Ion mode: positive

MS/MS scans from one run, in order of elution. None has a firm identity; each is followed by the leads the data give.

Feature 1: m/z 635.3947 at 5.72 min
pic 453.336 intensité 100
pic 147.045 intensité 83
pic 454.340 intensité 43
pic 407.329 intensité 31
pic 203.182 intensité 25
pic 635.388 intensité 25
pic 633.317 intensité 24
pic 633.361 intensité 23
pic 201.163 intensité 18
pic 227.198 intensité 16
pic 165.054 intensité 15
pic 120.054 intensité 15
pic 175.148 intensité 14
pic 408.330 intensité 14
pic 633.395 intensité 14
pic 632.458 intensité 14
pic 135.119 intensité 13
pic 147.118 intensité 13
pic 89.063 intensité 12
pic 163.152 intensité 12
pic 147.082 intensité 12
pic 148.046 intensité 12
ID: C39H55O7+; most likely C39H54O7 as [M+H]+. No structure assigned.

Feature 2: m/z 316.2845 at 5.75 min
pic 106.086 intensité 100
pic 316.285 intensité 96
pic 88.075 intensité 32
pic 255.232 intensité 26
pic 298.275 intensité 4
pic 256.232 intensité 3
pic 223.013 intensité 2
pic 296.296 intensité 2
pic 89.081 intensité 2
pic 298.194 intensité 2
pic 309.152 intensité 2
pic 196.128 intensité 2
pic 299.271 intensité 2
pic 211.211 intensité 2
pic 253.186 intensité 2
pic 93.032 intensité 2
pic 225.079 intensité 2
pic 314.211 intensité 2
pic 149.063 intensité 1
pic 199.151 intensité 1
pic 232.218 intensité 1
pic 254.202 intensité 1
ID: C18H38NO3+; most likely C18H37NO3 as [M+H]+. No structure assigned. A better scan would help confirm this.
Possible structures for C18H37NO3 [M+H]+ (probability): N,N-bis(2-hydroxyethyl)tetradecanamide, CCCCCCCCCCCCCC(=O)N(CCO)CCO (0.13); none of these (0.87)
Annotated peaks: m/z 316.285 C18H38NO3+ precursor; m/z 255.232 C16H31O2+ (C2H7NO lost); m/z 106.086 C4H12NO2+; m/z 88.075 C4H10NO+

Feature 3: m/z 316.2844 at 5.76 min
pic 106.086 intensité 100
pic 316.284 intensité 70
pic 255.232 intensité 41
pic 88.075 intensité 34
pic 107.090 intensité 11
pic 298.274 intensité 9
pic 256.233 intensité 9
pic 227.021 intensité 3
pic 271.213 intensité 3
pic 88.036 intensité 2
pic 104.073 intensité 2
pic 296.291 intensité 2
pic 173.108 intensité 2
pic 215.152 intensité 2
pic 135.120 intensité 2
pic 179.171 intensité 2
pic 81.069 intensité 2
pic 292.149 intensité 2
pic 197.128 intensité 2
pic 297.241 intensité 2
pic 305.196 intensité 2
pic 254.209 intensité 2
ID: Likely N,N-bis(2-hydroxyethyl)tetradecanamide, CCCCCCCCCCCCCC(=O)N(CCO)CCO or a close isomer (C18H37NO3, [M+H]+). Likely class: Fatty Acyls.
Possible structures for C18H37NO3 [M+H]+ (probability): N,N-bis(2-hydroxyethyl)tetradecanamide, CCCCCCCCCCCCCC(=O)N(CCO)CCO (0.71); none of these (0.29)
Annotated peaks: m/z 316.284 C18H38NO3+ precursor; m/z 298.274 C18H36NO2+ (H2O lost); m/z 255.232 C16H31O2+ (C2H7NO lost); m/z 106.086 C4H12NO2+; m/z 88.075 C4H10NO+

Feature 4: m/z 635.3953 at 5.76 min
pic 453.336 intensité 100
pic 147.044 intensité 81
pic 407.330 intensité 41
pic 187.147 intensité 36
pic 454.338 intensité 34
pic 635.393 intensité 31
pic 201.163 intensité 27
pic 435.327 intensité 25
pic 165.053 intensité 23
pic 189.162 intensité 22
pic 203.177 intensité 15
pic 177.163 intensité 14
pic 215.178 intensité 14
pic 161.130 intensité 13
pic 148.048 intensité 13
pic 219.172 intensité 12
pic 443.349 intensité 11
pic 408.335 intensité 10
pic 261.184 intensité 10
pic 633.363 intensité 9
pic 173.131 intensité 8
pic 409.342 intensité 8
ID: Tentatively CC1(C)CCC2(C(=O)O)CCC3(C)C(=CCC4C5(C)CC(O)C(O)C(C)(COC(=O)C=Cc6ccc(O)cc6)C5CCC43C)C2C1 or a related isomer (C39H54O7, [M+H]+).
Possible structures for C39H54O7 [M+H]+ (probability): 3-O-Coumaroylarjunolic acid, CC1(C)CCC2(C(=O)O)CCC3(C)C(=CCC4C5(C)CC(O)C(OC(=O)C=Cc6ccc(O)cc6)C(C)(CO)C5CCC43C)C2C1 (0.07); 3-O-trans-p-coumaroyltormentic acid, CC1CCC2(C(=O)O)CCC3(C)C(=CCC4C5(C)CC(O)C(OC(=O)C=Cc6ccc(O)cc6)C(C)(C)C5CCC43C)C2C1(C)O (0.05); 3-O-Coumaroylasiatic acid, CC1CCC2(C(=O)O)CCC3(C)C(=CCC4C5(C)CC(O)C(OC(=O)C=Cc6ccc(O)cc6)C(C)(CO)C5CCC43C)C2C1C (0.04); CC1(C)CCC2(C(=O)O)CCC3(C)C(=CCC4C5(C)CC(O)C(O)C(C)(COC(=O)C=Cc6ccc(O)cc6)C5CCC43C)C2C1 (0.04); none of these (0.80)
Annotated peaks: m/z 635.393 C39H55O7+ precursor; m/z 453.336 C30H45O3+; m/z 443.349 C29H47O3+; m/z 435.327 C30H43O2+; m/z 407.330 C29H43O+; m/z 261.184 C17H25O2+; m/z 201.163 C15H21+; m/z 187.147 C14H19+; m/z 177.163 C13H21+; m/z 173.131 C13H17+; m/z 147.044 C9H7O2+

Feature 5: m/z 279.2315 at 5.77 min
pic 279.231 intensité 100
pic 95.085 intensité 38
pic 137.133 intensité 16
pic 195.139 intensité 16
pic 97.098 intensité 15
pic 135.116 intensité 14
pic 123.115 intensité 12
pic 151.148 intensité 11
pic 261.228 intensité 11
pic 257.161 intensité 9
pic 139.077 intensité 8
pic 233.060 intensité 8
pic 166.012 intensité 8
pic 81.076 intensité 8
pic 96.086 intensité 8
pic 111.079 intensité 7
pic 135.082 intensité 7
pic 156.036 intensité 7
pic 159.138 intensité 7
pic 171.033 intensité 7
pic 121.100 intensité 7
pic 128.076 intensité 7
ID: The ion is C18H31O2+.

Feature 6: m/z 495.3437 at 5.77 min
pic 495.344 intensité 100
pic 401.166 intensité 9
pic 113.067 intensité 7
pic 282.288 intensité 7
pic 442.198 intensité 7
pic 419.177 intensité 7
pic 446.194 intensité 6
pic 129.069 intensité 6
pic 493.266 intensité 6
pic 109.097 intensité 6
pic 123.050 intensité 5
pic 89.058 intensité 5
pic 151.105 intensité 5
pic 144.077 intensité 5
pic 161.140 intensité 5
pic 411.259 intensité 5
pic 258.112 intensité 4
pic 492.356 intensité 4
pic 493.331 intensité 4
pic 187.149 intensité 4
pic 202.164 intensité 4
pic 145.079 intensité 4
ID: Ion formula probably C30H48NaO4+.

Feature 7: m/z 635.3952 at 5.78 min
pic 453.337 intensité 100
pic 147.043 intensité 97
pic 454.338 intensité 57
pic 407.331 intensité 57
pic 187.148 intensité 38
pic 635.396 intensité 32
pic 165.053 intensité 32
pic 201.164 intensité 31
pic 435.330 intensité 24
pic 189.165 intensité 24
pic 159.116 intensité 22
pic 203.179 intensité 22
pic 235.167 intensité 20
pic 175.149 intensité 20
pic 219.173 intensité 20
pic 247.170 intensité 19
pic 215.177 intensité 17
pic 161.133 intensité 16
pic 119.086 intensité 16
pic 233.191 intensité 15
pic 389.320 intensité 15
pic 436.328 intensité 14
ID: C39H55O7+; most likely C39H54O7 as [M+H]+. No structure assigned. A better scan would help confirm this.
Possible structures for C39H54O7 [M+H]+ (probability): 3-O-Coumaroylarjunolic acid, CC1(C)CCC2(C(=O)O)CCC3(C)C(=CCC4C5(C)CC(O)C(OC(=O)C=Cc6ccc(O)cc6)C(C)(CO)C5CCC43C)C2C1 (0.06); 3-O-trans-p-coumaroyltormentic acid, CC1CCC2(C(=O)O)CCC3(C)C(=CCC4C5(C)CC(O)C(OC(=O)C=Cc6ccc(O)cc6)C(C)(C)C5CCC43C)C2C1(C)O (0.05); 3-O-Coumaroylasiatic acid, CC1CCC2(C(=O)O)CCC3(C)C(=CCC4C5(C)CC(O)C(OC(=O)C=Cc6ccc(O)cc6)C(C)(CO)C5CCC43C)C2C1C (0.03); CC1(C)CCC2(C(=O)O)CCC3(C)C(=CCC4C5(C)CC(O)C(O)C(C)(COC(=O)C=Cc6ccc(O)cc6)C5CCC43C)C2C1 (0.03); none of these (0.83)
Annotated peaks: m/z 635.396 C39H55O7+ precursor; m/z 453.337 C30H45O3+; m/z 435.330 C23H47O7+; m/z 407.331 C29H43O+; m/z 389.320 C29H41+; m/z 247.170 C16H23O2+; m/z 219.173 C15H23O+; m/z 203.179 C15H23+; m/z 201.164 C15H21+; m/z 187.148 C14H19+; m/z 165.053 C9H9O3+; m/z 161.133 C12H17+; m/z 147.043 C9H7O2+; m/z 119.086 C9H11+

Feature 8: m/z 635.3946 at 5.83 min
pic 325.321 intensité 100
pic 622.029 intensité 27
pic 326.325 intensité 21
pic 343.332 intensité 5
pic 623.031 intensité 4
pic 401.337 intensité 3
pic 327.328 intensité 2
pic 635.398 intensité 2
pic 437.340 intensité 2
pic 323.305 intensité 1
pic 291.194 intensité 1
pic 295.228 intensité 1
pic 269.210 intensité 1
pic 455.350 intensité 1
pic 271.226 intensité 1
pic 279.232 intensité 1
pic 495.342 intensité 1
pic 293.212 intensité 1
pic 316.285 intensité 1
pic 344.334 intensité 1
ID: The ion is C39H55O7+. A better scan would help confirm this. Much of the strong signal is not assigned to this ion.

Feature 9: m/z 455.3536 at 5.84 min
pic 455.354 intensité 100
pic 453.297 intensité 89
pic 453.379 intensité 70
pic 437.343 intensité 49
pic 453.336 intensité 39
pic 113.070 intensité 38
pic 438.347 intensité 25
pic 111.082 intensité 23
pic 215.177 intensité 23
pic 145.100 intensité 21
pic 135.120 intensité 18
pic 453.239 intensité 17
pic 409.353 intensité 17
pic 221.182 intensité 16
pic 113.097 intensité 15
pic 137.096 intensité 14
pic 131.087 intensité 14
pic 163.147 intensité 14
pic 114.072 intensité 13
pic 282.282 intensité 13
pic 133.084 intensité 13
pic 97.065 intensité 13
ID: The ion is C30H47O3+. A better scan would help confirm this.

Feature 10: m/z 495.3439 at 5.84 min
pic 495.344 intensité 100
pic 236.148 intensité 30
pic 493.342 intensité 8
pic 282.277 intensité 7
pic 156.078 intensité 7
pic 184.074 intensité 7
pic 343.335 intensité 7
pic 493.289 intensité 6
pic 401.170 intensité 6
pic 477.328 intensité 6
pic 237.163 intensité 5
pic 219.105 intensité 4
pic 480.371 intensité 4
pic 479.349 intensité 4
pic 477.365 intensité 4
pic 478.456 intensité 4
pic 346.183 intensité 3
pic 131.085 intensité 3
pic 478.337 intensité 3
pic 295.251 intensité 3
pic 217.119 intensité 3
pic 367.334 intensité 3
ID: Low-mass fragments fit 131.085 C10H11+.

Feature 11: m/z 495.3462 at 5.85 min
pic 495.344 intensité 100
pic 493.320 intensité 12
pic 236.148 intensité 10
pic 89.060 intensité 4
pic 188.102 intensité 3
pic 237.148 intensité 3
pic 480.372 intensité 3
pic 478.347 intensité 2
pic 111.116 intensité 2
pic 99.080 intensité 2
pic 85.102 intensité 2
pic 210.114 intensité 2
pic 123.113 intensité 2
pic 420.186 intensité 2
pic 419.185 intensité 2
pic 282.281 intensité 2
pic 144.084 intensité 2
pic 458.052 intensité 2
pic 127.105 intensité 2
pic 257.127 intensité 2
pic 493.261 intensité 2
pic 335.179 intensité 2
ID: Low-mass fragments fit 111.116 C8H15+, 89.060 C4H9O2+, 85.102 C6H13+. Commonly read as 89.060 (polyethylene glycol unit), though other structures fit.

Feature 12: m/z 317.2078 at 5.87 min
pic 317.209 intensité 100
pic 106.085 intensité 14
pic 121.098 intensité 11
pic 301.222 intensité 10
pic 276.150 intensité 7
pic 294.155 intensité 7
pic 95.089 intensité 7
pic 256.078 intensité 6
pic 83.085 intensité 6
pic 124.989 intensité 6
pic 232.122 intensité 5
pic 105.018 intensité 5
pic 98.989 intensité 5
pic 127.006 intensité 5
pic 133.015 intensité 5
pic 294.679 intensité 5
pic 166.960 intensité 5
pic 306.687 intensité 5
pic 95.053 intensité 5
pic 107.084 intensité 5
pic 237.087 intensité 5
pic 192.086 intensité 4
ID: Ion formula probably C18H30NaO3+. A better scan would help confirm this.

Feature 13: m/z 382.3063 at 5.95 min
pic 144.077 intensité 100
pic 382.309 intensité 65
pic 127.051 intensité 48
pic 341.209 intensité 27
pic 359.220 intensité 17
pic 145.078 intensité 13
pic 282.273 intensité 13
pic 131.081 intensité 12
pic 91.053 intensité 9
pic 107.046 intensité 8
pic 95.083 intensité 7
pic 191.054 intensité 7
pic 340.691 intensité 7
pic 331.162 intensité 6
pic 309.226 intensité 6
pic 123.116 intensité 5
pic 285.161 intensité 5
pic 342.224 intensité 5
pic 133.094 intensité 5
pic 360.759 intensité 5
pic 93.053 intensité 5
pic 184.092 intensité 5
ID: Low-mass fragments fit 131.081 C5H11N2O2+, 123.116 C9H15+.

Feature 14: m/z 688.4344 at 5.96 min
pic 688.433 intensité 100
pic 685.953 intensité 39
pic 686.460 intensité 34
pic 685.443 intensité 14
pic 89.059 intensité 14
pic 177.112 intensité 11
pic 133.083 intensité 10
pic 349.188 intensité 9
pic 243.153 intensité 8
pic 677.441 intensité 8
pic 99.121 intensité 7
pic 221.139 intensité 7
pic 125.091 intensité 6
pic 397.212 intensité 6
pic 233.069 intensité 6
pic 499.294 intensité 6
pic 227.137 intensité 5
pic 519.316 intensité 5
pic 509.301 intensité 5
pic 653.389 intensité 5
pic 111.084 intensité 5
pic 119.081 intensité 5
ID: Low-mass fragments fit 119.081 C4H11N2O2+, 89.059 C4H9O2+. Commonly read as 89.059 (polyethylene glycol unit), though other structures fit.

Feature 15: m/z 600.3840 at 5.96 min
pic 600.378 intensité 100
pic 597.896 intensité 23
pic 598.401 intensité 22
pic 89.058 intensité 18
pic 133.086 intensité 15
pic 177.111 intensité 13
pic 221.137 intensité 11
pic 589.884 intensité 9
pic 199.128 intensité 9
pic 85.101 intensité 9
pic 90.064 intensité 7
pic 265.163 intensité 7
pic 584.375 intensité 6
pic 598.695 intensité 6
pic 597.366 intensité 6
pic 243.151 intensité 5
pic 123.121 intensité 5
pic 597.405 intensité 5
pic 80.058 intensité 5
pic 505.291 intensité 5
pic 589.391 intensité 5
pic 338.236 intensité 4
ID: Low-mass fragments fit 133.086 C6H13O3+, 85.101 C6H13+. Commonly read as 133.086 (polyethylene glycol unit), though other structures fit.

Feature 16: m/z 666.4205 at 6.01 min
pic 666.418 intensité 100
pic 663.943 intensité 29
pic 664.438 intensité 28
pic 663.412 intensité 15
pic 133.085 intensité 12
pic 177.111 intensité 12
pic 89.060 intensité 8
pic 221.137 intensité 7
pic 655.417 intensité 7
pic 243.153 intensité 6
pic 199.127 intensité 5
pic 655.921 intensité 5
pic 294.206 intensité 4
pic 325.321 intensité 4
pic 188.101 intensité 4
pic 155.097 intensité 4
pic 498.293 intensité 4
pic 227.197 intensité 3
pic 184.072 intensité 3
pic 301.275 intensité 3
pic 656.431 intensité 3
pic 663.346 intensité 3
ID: Low-mass fragments fit 89.060 C4H9O2+. Commonly read as 89.060 (polyethylene glycol unit), though other structures fit.

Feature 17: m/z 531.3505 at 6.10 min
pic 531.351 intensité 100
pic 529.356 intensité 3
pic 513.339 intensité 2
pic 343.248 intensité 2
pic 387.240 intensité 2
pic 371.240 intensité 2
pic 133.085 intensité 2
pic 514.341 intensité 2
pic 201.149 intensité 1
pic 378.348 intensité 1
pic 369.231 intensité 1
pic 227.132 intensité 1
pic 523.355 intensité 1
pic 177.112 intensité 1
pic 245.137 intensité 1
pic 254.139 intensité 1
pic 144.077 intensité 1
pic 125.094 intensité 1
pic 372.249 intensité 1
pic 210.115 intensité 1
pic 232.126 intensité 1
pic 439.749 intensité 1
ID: Ion formula probably C26H52NaO9+. Another ion of the same compound would help confirm this.

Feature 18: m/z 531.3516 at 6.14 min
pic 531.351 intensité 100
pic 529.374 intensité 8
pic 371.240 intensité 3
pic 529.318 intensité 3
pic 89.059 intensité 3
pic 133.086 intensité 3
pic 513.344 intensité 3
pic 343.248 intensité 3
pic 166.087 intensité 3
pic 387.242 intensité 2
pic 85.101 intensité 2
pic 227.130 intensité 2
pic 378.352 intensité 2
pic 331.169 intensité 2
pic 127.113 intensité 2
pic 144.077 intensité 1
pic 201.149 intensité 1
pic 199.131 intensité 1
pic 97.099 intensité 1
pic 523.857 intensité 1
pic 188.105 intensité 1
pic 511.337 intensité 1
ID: Low-mass fragments fit 166.087 C9H12NO2+, 133.086 C6H13O3+, 89.059 C4H9O2+, 85.101 C6H13+. Commonly read as 133.086 (polyethylene glycol unit), 89.059 (polyethylene glycol unit), though other structures fit.

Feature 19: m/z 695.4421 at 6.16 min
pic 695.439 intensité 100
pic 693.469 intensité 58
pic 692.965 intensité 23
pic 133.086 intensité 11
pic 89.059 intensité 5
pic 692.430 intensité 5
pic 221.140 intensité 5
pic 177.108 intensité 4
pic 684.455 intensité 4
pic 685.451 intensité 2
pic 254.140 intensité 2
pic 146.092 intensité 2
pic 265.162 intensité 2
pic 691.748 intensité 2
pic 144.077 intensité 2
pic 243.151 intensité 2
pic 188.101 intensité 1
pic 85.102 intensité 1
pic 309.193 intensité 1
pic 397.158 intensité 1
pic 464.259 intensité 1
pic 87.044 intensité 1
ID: Low-mass fragments fit 133.086 C6H13O3+, 89.059 C4H9O2+. Commonly read as 133.086 (polyethylene glycol unit), though other structures fit.

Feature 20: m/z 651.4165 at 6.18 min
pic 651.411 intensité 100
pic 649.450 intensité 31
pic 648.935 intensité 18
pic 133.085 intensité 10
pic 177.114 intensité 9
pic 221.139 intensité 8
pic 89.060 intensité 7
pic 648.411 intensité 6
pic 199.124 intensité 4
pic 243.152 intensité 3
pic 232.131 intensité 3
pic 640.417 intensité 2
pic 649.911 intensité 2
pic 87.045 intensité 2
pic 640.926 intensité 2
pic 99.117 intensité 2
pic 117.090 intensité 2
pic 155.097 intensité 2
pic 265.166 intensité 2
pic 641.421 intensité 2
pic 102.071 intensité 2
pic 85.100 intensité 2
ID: Low-mass fragments fit 99.117 C7H15+, 87.045 C4H7O2+.

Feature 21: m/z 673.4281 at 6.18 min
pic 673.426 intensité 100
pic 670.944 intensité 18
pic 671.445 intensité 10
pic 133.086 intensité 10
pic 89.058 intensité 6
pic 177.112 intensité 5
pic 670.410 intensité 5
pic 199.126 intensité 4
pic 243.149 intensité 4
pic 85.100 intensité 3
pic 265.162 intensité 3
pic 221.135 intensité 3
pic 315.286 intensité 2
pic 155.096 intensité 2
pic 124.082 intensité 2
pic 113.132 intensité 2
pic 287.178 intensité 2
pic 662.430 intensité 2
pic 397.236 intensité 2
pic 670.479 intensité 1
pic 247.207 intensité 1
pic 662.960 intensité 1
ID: Low-mass fragments fit 133.086 C6H13O3+, 113.132 C8H17+, 85.100 C6H13+. Commonly read as 133.086 (polyethylene glycol unit), though other structures fit.

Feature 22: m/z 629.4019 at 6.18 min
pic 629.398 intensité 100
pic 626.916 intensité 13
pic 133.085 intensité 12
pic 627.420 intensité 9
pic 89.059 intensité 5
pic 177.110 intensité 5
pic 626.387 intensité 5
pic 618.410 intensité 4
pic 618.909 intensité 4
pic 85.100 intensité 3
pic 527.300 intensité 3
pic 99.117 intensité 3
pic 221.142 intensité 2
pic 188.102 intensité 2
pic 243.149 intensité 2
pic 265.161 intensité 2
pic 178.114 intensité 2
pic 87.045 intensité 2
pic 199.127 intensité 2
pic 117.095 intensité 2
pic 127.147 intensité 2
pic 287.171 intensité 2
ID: Low-mass fragments fit 127.147 C9H19+, 99.117 C7H15+, 89.059 C4H9O2+, 87.045 C4H7O2+. Commonly read as 89.059 (polyethylene glycol unit), though other structures fit.
